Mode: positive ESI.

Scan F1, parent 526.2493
strong (>30%): 149.0960 [C10H13O+] 167.1062 [C10H15O2+] 311.1481 329.1589 [C16H25O7+]
medium (5-30%): 81.0704 [C6H9+] 92.1041 121.1013 [C9H13+] 161.8896 174.8905 190.0737 336.8951 336.9341 454.7962 496.3617
Which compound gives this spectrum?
C22H40NO13+; most likely C22H36O13 as [M+NH4]+. No structure assigned. This scan alone may not settle the call. tR 225 s.

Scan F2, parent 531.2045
strong (>30%): 351.1409 [C16H24NaO7+] 531.2039 [precursor]
medium (5-30%): 336.8921 369.1505 [C16H26NaO8+]
weak (<5%): 55.9926 70.9152 280.2908 336.9265 427.0464
Identity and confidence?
Tentative composition C22H36NaO13+. tR 226 s.
Structure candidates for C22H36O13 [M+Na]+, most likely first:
  CC1(O)CC(OC2OC(CO)C(O)C(O)C2O)C2C=COC(CC3OC(CO)C(O)C(O)C3O)C21 (in silico) (7%)
  6-O-Oleuropeoylsucrose, CC(C)(O)C1CC=C(C(=O)OCC2OC(OC3(CO)OC(CO)C(O)C3O)C(O)C(O)C2O)CC1 (4%)
  other (89%)

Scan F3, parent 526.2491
strong (>30%): 149.0959 [C10H13O+] 167.1065 [C10H15O2+] 329.1587 [C16H25O7+]
medium (5-30%): 81.0704 [C6H9+] 121.1015 [C9H13+] 311.1479
weak (<5%): 97.0288 109.0289 127.0384 139.1112 145.0496 [C6H9O4+] 170.1651 276.1805 293.1378
What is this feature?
Tentatively 6-O-Oleuropeoylsucrose, CC(C)(O)C1CC=C(C(=O)OCC2OC(OC3(CO)OC(CO)C(O)C3O)C(O)C(O)C2O)CC1 or a related isomer (C22H36O13, [M+NH4]+). Likely class: Saccharolipids. tR 227 s.
Structure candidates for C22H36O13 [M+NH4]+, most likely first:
  6-O-Oleuropeoylsucrose, CC(C)(O)C1CC=C(C(=O)OCC2OC(OC3(CO)OC(CO)C(O)C3O)C(O)C(O)C2O)CC1 (39%)
  other (61%)

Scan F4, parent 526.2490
strong (>30%): 149.0961 [C10H13O+] 167.1063 [C10H15O2+] 311.1481 329.1584 [C16H25O7+]
medium (5-30%): 81.0704 [C6H9+] 121.1008 [C9H13+] 127.0389 [C6H7O3+] 241.8772 290.8069
What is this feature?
Tentatively 6-O-Oleuropeoylsucrose, CC(C)(O)C1CC=C(C(=O)OCC2OC(OC3(CO)OC(CO)C(O)C3O)C(O)C(O)C2O)CC1 or a related isomer (C22H36O13, [M+NH4]+). Likely class: Saccharolipids. tR 228 s.
Structure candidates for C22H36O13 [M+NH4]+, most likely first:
  6-O-Oleuropeoylsucrose, CC(C)(O)C1CC=C(C(=O)OCC2OC(OC3(CO)OC(CO)C(O)C3O)C(O)C(O)C2O)CC1 (39%)
  other (61%)

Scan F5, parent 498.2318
strong (>30%): 152.0702 [C8H10NO2+] 170.0809 [C8H12NO3+] 480.2214 [C24H34NO9+] 498.2324 [precursor]
medium (5-30%): 81.0703 [C6H9+] 121.1011 [C9H13+] 136.0755 [C8H10NO+] 149.0958 [C10H13O+] 167.0698 [C9H11O3+] 167.1061 [C10H15O2+] 209.0809 [C11H13O4+] 293.1380 [C16H21O5+] 462.2118 [C24H32NO8+]
weak (<5%): 153.1268 [C10H17O+]
Annotation?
C24H36NO10+; most likely C24H35NO10 as [M+H]+. No structure assigned. Likely class: Saccharolipids. tR 231 s.

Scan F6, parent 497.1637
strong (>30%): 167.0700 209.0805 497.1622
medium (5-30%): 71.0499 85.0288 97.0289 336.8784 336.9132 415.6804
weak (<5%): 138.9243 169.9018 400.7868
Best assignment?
By mass alone: 97.0289 C5H5O2+, 85.0288 C4H5O2+, 71.0499 C4H7O+. Formula candidates: C23H29O12+ (65% of fragment height); C21H30NaO12+ (65% of fragment height). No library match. tR 232 s.

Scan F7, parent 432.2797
strong (>30%): 89.0601 [C4H9O2+] 133.0858 [C6H13O3+]
medium (5-30%): 177.1116 [C8H17O4+] 221.1382 [C10H21O5+] 415.2526 [C18H39O10+]
weak (<5%): 87.0444 [C4H7O2+] 283.1720 336.8787 336.9146
What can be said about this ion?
Likely Nonaethylene glycol, OCCOCCOCCOCCOCCOCCOCCOCCOCCO (C18H38O10, [M+NH4]+). Likely class: Organooxygen compounds. tR 234 s.
Structure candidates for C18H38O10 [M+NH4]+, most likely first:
  Nonaethylene glycol, OCCOCCOCCOCCOCCOCCOCCOCCOCCO (88%)
  other (12%)

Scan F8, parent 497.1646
strong (>30%): 167.0700 [C9H11O3+] 209.0808 [C11H13O4+]
medium (5-30%): 71.0495 [C4H7O+] 85.0289 [C4H5O2+] 336.8600 336.8935 336.9354 497.1632 [precursor]
weak (<5%): 58.8917
Which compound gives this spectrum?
Tentative composition C23H29O12+. This ion alone may not settle the call. tR 234 s.

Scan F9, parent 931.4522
strong (>30%): 331.2265 [C21H31O3+] 427.2829 [C27H39O4+] 445.2945 [C27H41O5+]
medium (5-30%): 85.0292 [C4H5O2+] 127.0391 [C6H7O3+] 145.0497 [C6H9O4+] 183.1378 [C11H19O2+] 227.1422 [C16H19O+] 295.2044 [C21H27O+] 313.2151 [C21H29O2+] 336.8476 336.8847 409.2755 [C27H37O3+] 607.3491 [C33H51O10+]
Which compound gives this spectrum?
C45H71O20+; most likely C45H70O20 as [M+H]+. No structure assigned. Likely class: Steroids and steroid derivatives. tR 242 s.

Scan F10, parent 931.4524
strong (>30%): 331.2260 [C21H31O3+] 445.2936 [C27H41O5+]
medium (5-30%): 85.0288 [C4H5O2+] 91.0392 [C3H7O3+] 127.0391 [C6H7O3+] 145.0489 [C6H9O4+] 183.1377 [C11H19O2+] 227.1426 [C16H19O+] 295.2053 [C21H27O+] 313.2162 [C21H29O2+] 409.2763 427.2831 [C27H39O4+] 607.3434 751.3853
What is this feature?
C45H71O20+; most likely C45H70O20 as [M+H]+. No structure assigned. Likely class: Steroids and steroid derivatives. tR 243 s.

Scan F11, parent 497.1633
strong (>30%): 167.0701 [C9H11O3+] 209.0805 [C11H13O4+] 497.1612 [precursor]
medium (5-30%): 71.0499 [C4H7O+] 336.8378 336.8740
weak (<5%): 85.0293 [C4H5O2+] 129.0551 [C6H9O3+] 317.0869 335.1091
Best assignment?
Tentative composition C21H30NaO12+. This scan alone may not settle the call. tR 245 s.

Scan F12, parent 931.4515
strong (>30%): 331.2260 [C21H31O3+] 445.2942 [C27H41O5+]
medium (5-30%): 85.0288 [C4H5O2+] 91.0393 [C3H7O3+] 97.0285 [C5H5O2+] 127.0389 [C6H7O3+] 145.0492 [C6H9O4+] 183.1377 [C11H19O2+] 227.1425 [C16H19O+] 295.2051 [C21H27O+] 313.2155 [C21H29O2+] 409.2722 [C27H37O3+] 427.2828 [C27H39O4+] 607.3448 [C33H51O10+]
What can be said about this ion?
C45H71O20+; most likely C45H70O20 as [M+H]+. No structure assigned. Likely class: Steroids and steroid derivatives. tR 249 s.

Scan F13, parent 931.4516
strong (>30%): 331.2255 [C21H31O3+] 427.2825 [C27H39O4+] 445.2939 [C27H41O5+]
medium (5-30%): 85.0287 [C4H5O2+] 91.0391 [C3H7O3+] 97.0287 [C5H5O2+] 127.0384 [C6H7O3+] 145.0491 [C6H9O4+] 227.1425 [C16H19O+] 313.2159 [C21H29O2+] 391.2593 409.2737 [C27H37O3+] 589.3350 [C33H49O9+] 751.3877 [C39H59O14+]
Annotation?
C45H71O20+; most likely C45H70O20 as [M+H]+. No structure assigned. Likely class: Steroids and steroid derivatives. tR 250 s.

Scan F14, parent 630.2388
strong (>30%): 97.0287 [C5H5O2+] 181.0493 [C9H9O4+] 211.0598 [C10H11O5+] 277.0706 [C14H13O6+]
medium (5-30%): 249.0765 [C13H13O5+] 295.0805 [C14H15O7+] 313.0916 [C14H17O8+] 461.4455
weak (<5%): 65.0701 110.8479
Annotation?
Tentatively Eryciboside h, COc1cc(C(=O)OCC2(O)COC(OCC3OC(OCCc4ccc(O)cc4)C(O)C(O)C3O)C2O)cc(OC)c1O or a related isomer (C28H36O15, [M+NH4]+). Likely class: Tannins. tR 257 s.
Structure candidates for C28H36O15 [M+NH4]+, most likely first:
  COc1cc(C(=O)OCC2(O)COC(OC3C(OCCc4ccc(O)cc4)OC(CO)C(O)C3O)C2O)cc(OC)c1O (24%)
  Eryciboside h, COc1cc(C(=O)OCC2(O)COC(OCC3OC(OCCc4ccc(O)cc4)C(O)C(O)C3O)C2O)cc(OC)c1O (19%)
  other (57%)

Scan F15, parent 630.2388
strong (>30%): 97.0287 [C5H5O2+] 181.0493 [C9H9O4+] 211.0597 [C10H11O5+] 277.0702 [C14H13O6+]
medium (5-30%): 221.0805 [C12H13O4+] 249.0750 [C13H13O5+] 295.0820 [C14H15O7+] 313.0920 [C14H17O8+]
weak (<5%): 171.0766 233.0800 [C13H13O4+]
What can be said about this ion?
Tentatively Eryciboside h, COc1cc(C(=O)OCC2(O)COC(OCC3OC(OCCc4ccc(O)cc4)C(O)C(O)C3O)C2O)cc(OC)c1O or a related isomer (C28H36O15, [M+NH4]+). Likely class: Tannins. tR 258 s.
Structure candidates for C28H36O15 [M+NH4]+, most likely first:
  COc1cc(C(=O)OCC2(O)COC(OC3C(OCCc4ccc(O)cc4)OC(CO)C(O)C3O)C2O)cc(OC)c1O (24%)
  Eryciboside h, COc1cc(C(=O)OCC2(O)COC(OCC3OC(OCCc4ccc(O)cc4)C(O)C(O)C3O)C2O)cc(OC)c1O (19%)
  other (57%)

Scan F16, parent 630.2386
strong (>30%): 97.0287 [C5H5O2+] 181.0493 [C9H9O4+] 211.0598 [C10H11O5+] 277.0705 [C14H13O6+]
medium (5-30%): 233.0801 [C13H13O4+] 249.0755 [C13H13O5+] 295.0809 [C14H15O7+] 313.0925 [C14H17O8+]
weak (<5%): 61.9346 98.0072 221.0802 [C12H13O4+] 296.8849 587.2412
Identity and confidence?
Tentatively Eryciboside h, COc1cc(C(=O)OCC2(O)COC(OCC3OC(OCCc4ccc(O)cc4)C(O)C(O)C3O)C2O)cc(OC)c1O or a related isomer (C28H36O15, [M+NH4]+). Likely class: Tannins. tR 258 s.
Structure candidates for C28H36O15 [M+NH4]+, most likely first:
  COc1cc(C(=O)OCC2(O)COC(OC3C(OCCc4ccc(O)cc4)OC(CO)C(O)C3O)C2O)cc(OC)c1O (24%)
  Eryciboside h, COc1cc(C(=O)OCC2(O)COC(OCC3OC(OCCc4ccc(O)cc4)C(O)C(O)C3O)C2O)cc(OC)c1O (19%)
  other (57%)

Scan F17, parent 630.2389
strong (>30%): 97.0287 [C5H5O2+] 181.0493 [C9H9O4+] 211.0598 [C10H11O5+] 277.0703 [C14H13O6+]
medium (5-30%): 221.0809 [C12H13O4+] 249.0759 [C13H13O5+] 295.0807 [C14H15O7+] 313.0909 [C14H17O8+]
weak (<5%): 70.0090 199.0618 233.0803 [C13H13O4+] 457.6584
Identity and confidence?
Tentatively Eryciboside h, COc1cc(C(=O)OCC2(O)COC(OCC3OC(OCCc4ccc(O)cc4)C(O)C(O)C3O)C2O)cc(OC)c1O or a related isomer (C28H36O15, [M+NH4]+). Likely class: Tannins. tR 259 s.
Structure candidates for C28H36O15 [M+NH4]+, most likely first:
  COc1cc(C(=O)OCC2(O)COC(OC3C(OCCc4ccc(O)cc4)OC(CO)C(O)C3O)C2O)cc(OC)c1O (24%)
  Eryciboside h, COc1cc(C(=O)OCC2(O)COC(OCC3OC(OCCc4ccc(O)cc4)C(O)C(O)C3O)C2O)cc(OC)c1O (19%)
  other (57%)

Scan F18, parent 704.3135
strong (>30%): 299.1633 [C19H23O3+] 317.1747 [C19H25O4+] 363.1798 [C20H27O6+]
medium (5-30%): 97.0293 [C5H5O2+] 262.8963 281.1543 [C19H21O2+] 283.1692 [C19H23O2+] 327.1601 [C20H23O4+] 335.1866 [C19H27O5+] 336.8264 336.8608 345.1686 [C20H25O5+] 351.1068 [C17H19O8+] 566.3521
Which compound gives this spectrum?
C32H50NO16+; most likely C32H46O16 as [M+NH4]+. No structure assigned. Likely class: Prenol lipids. tR 259 s.

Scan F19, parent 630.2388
strong (>30%): 97.0287 [C5H5O2+] 181.0493 [C9H9O4+] 211.0598 [C10H11O5+] 277.0705 [C14H13O6+]
medium (5-30%): 221.0817 [C12H13O4+] 249.0750 [C13H13O5+] 295.0807 [C14H15O7+] 313.0908 [C14H17O8+]
weak (<5%): 63.9080 69.9887 189.9288 233.0802 [C13H13O4+]
Best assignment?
Tentatively Eryciboside h, COc1cc(C(=O)OCC2(O)COC(OCC3OC(OCCc4ccc(O)cc4)C(O)C(O)C3O)C2O)cc(OC)c1O or a related isomer (C28H36O15, [M+NH4]+). Likely class: Tannins. tR 260 s.
Structure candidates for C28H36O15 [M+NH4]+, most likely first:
  COc1cc(C(=O)OCC2(O)COC(OC3C(OCCc4ccc(O)cc4)OC(CO)C(O)C3O)C2O)cc(OC)c1O (24%)
  Eryciboside h, COc1cc(C(=O)OCC2(O)COC(OCC3OC(OCCc4ccc(O)cc4)C(O)C(O)C3O)C2O)cc(OC)c1O (19%)
  other (57%)

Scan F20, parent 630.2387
strong (>30%): 97.0287 [C5H5O2+] 181.0493 [C9H9O4+] 211.0598 [C10H11O5+] 277.0701 [C14H13O6+]
medium (5-30%): 221.0805 [C12H13O4+] 249.0756 [C13H13O5+] 295.0811 [C14H15O7+] 313.0919 [C14H17O8+]
weak (<5%): 72.0551 148.9448 233.0806 285.0467
Identity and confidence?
Tentatively Eryciboside h, COc1cc(C(=O)OCC2(O)COC(OCC3OC(OCCc4ccc(O)cc4)C(O)C(O)C3O)C2O)cc(OC)c1O or a related isomer (C28H36O15, [M+NH4]+). Likely class: Tannins. tR 260 s.
Structure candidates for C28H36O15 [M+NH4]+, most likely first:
  COc1cc(C(=O)OCC2(O)COC(OC3C(OCCc4ccc(O)cc4)OC(CO)C(O)C3O)C2O)cc(OC)c1O (24%)
  Eryciboside h, COc1cc(C(=O)OCC2(O)COC(OCC3OC(OCCc4ccc(O)cc4)C(O)C(O)C3O)C2O)cc(OC)c1O (19%)
  other (57%)

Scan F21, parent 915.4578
strong (>30%): 85.0288 [C4H5O2+] 145.0494 [C6H9O4+] 315.2314 [C21H31O2+] 411.2882 [C27H39O3+] 429.2993 [C27H41O4+] 591.3511 [C33H51O9+]
medium (5-30%): 91.0393 [C3H7O3+] 97.0287 [C5H5O2+] 127.0389 [C6H7O3+] 229.1584 [C16H21O+] 297.2202 [C21H29O+] 393.2780 [C27H37O2+] 477.2830 [C27H41O7+] 735.3950 [C39H59O13+]
Which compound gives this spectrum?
C45H71O19+; most likely C45H70O19 as [M+H]+. No structure assigned. Likely class: Steroids and steroid derivatives. tR 261 s.

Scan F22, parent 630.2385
strong (>30%): 97.0287 [C5H5O2+] 181.0492 [C9H9O4+] 211.0598 [C10H11O5+] 277.0700 [C14H13O6+]
medium (5-30%): 221.0801 [C12H13O4+] 233.0799 [C13H13O4+] 249.0757 [C13H13O5+] 295.0804 [C14H15O7+] 313.0915 [C14H17O8+]
weak (<5%): 52.9204 204.7633 220.2410 449.1339
What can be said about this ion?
Tentatively Eryciboside h, COc1cc(C(=O)OCC2(O)COC(OCC3OC(OCCc4ccc(O)cc4)C(O)C(O)C3O)C2O)cc(OC)c1O or a related isomer (C28H36O15, [M+NH4]+). Likely class: Tannins. tR 261 s.
Structure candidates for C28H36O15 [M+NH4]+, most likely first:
  COc1cc(C(=O)OCC2(O)COC(OC3C(OCCc4ccc(O)cc4)OC(CO)C(O)C3O)C2O)cc(OC)c1O (24%)
  Eryciboside h, COc1cc(C(=O)OCC2(O)COC(OCC3OC(OCCc4ccc(O)cc4)C(O)C(O)C3O)C2O)cc(OC)c1O (19%)
  other (57%)

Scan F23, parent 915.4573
strong (>30%): 85.0287 [C4H5O2+] 315.2308 [C21H31O2+] 411.2880 [C27H39O3+] 429.2992 [C27H41O4+] 591.3529 [C33H51O9+]
medium (5-30%): 91.0394 [C3H7O3+] 97.0286 [C5H5O2+] 127.0390 [C6H7O3+] 145.0491 [C6H9O4+] 183.1377 [C11H19O2+] 229.1577 [C16H21O+] 297.2205 [C21H29O+] 393.2757 477.2843 [C27H41O7+]
Annotation?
C45H71O19+; most likely C45H70O19 as [M+H]+. No structure assigned. Likely class: Steroids and steroid derivatives. tR 263 s.

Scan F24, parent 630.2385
strong (>30%): 97.0287 [C5H5O2+] 181.0492 [C9H9O4+] 211.0598 [C10H11O5+] 277.0701 [C14H13O6+]
medium (5-30%): 221.0805 [C12H13O4+] 233.0802 [C13H13O4+] 249.0750 [C13H13O5+] 295.0809 [C14H15O7+] 313.0916 [C14H17O8+]
weak (<5%): 126.0551 277.1000
Best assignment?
Tentatively Eryciboside h, COc1cc(C(=O)OCC2(O)COC(OCC3OC(OCCc4ccc(O)cc4)C(O)C(O)C3O)C2O)cc(OC)c1O or a related isomer (C28H36O15, [M+NH4]+). Likely class: Tannins. tR 263 s.
Structure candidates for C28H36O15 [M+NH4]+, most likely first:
  COc1cc(C(=O)OCC2(O)COC(OC3C(OCCc4ccc(O)cc4)OC(CO)C(O)C3O)C2O)cc(OC)c1O (24%)
  Eryciboside h, COc1cc(C(=O)OCC2(O)COC(OCC3OC(OCCc4ccc(O)cc4)C(O)C(O)C3O)C2O)cc(OC)c1O (19%)
  other (57%)

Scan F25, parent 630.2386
strong (>30%): 97.0287 [C5H5O2+] 181.0492 [C9H9O4+] 211.0598 [C10H11O5+] 277.0700 [C14H13O6+]
medium (5-30%): 221.0807 [C12H13O4+] 249.0751 [C13H13O5+] 295.0807 [C14H15O7+] 313.0915 [C14H17O8+]
weak (<5%): 153.1494 199.0598 233.0805 [C13H13O4+] 243.7594 353.2862
Best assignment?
Tentatively Eryciboside h, COc1cc(C(=O)OCC2(O)COC(OCC3OC(OCCc4ccc(O)cc4)C(O)C(O)C3O)C2O)cc(OC)c1O or a related isomer (C28H36O15, [M+NH4]+). Likely class: Tannins. tR 263 s.
Structure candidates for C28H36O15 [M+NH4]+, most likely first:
  COc1cc(C(=O)OCC2(O)COC(OC3C(OCCc4ccc(O)cc4)OC(CO)C(O)C3O)C2O)cc(OC)c1O (24%)
  Eryciboside h, COc1cc(C(=O)OCC2(O)COC(OCC3OC(OCCc4ccc(O)cc4)C(O)C(O)C3O)C2O)cc(OC)c1O (19%)
  other (57%)

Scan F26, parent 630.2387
strong (>30%): 97.0287 [C5H5O2+] 181.0493 [C9H9O4+] 211.0597 [C10H11O5+] 277.0702 [C14H13O6+] 313.0914 [C14H17O8+]
medium (5-30%): 221.0812 [C12H13O4+] 233.0802 [C13H13O4+] 249.0750 [C13H13O5+] 295.0807 [C14H15O7+]
weak (<5%): 72.0294 199.0598 [C9H11O5+] 205.0475 237.9405
Annotation?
Tentatively Eryciboside h, COc1cc(C(=O)OCC2(O)COC(OCC3OC(OCCc4ccc(O)cc4)C(O)C(O)C3O)C2O)cc(OC)c1O or a related isomer (C28H36O15, [M+NH4]+). Likely class: Tannins. tR 264 s.
Structure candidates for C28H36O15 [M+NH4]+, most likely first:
  COc1cc(C(=O)OCC2(O)COC(OC3C(OCCc4ccc(O)cc4)OC(CO)C(O)C3O)C2O)cc(OC)c1O (24%)
  Eryciboside h, COc1cc(C(=O)OCC2(O)COC(OCC3OC(OCCc4ccc(O)cc4)C(O)C(O)C3O)C2O)cc(OC)c1O (19%)
  other (57%)

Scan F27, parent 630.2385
strong (>30%): 97.0287 [C5H5O2+] 181.0492 [C9H9O4+] 211.0596 [C10H11O5+] 277.0700 [C14H13O6+] 295.0807 [C14H15O7+] 313.0910 [C14H17O8+]
medium (5-30%): 199.0593 [C9H11O5+] 221.0805 [C12H13O4+] 249.0749 [C13H13O5+]
weak (<5%): 182.9445 205.0467 223.0608 233.0797 [C13H13O4+] 569.0496
Annotation?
Tentatively Eryciboside h, COc1cc(C(=O)OCC2(O)COC(OCC3OC(OCCc4ccc(O)cc4)C(O)C(O)C3O)C2O)cc(OC)c1O or a related isomer (C28H36O15, [M+NH4]+). Likely class: Tannins. tR 265 s.
Structure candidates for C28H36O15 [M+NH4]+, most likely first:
  COc1cc(C(=O)OCC2(O)COC(OC3C(OCCc4ccc(O)cc4)OC(CO)C(O)C3O)C2O)cc(OC)c1O (24%)
  Eryciboside h, COc1cc(C(=O)OCC2(O)COC(OCC3OC(OCCc4ccc(O)cc4)C(O)C(O)C3O)C2O)cc(OC)c1O (19%)
  other (57%)

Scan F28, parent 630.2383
strong (>30%): 97.0287 [C5H5O2+] 181.0493 [C9H9O4+] 211.0597 [C10H11O5+] 277.0702 [C14H13O6+]
medium (5-30%): 221.0805 [C12H13O4+] 233.0801 [C13H13O4+] 249.0757 [C13H13O5+] 295.0812 [C14H15O7+] 313.0912 [C14H17O8+]
weak (<5%): 98.9547 174.8197 246.8163 537.5002 543.9427
Which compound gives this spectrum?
Tentatively Eryciboside h, COc1cc(C(=O)OCC2(O)COC(OCC3OC(OCCc4ccc(O)cc4)C(O)C(O)C3O)C2O)cc(OC)c1O or a related isomer (C28H36O15, [M+NH4]+). Likely class: Tannins. tR 266 s.
Structure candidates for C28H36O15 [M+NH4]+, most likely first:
  COc1cc(C(=O)OCC2(O)COC(OC3C(OCCc4ccc(O)cc4)OC(CO)C(O)C3O)C2O)cc(OC)c1O (24%)
  Eryciboside h, COc1cc(C(=O)OCC2(O)COC(OCC3OC(OCCc4ccc(O)cc4)C(O)C(O)C3O)C2O)cc(OC)c1O (19%)
  other (57%)

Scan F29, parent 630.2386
strong (>30%): 97.0287 [C5H5O2+] 181.0493 [C9H9O4+] 211.0598 [C10H11O5+] 277.0701 [C14H13O6+]
medium (5-30%): 221.0820 249.0759 [C13H13O5+] 295.0807 [C14H15O7+] 313.0908 [C14H17O8+] 336.8286 336.8664
weak (<5%): 81.9178 233.0788
What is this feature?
Tentatively Eryciboside h, COc1cc(C(=O)OCC2(O)COC(OCC3OC(OCCc4ccc(O)cc4)C(O)C(O)C3O)C2O)cc(OC)c1O or a related isomer (C28H36O15, [M+NH4]+). Likely class: Tannins. tR 266 s.
Structure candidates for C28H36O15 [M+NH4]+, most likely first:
  COc1cc(C(=O)OCC2(O)COC(OC3C(OCCc4ccc(O)cc4)OC(CO)C(O)C3O)C2O)cc(OC)c1O (24%)
  Eryciboside h, COc1cc(C(=O)OCC2(O)COC(OCC3OC(OCCc4ccc(O)cc4)C(O)C(O)C3O)C2O)cc(OC)c1O (19%)
  other (57%)

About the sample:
Species: Salvia apiana
Acquired on: Orbitrap Fusion
Study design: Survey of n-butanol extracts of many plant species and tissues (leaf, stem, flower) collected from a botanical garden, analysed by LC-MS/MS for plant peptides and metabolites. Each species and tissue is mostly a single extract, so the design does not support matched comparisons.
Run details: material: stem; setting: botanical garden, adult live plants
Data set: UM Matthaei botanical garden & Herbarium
Tags: Plant peptides
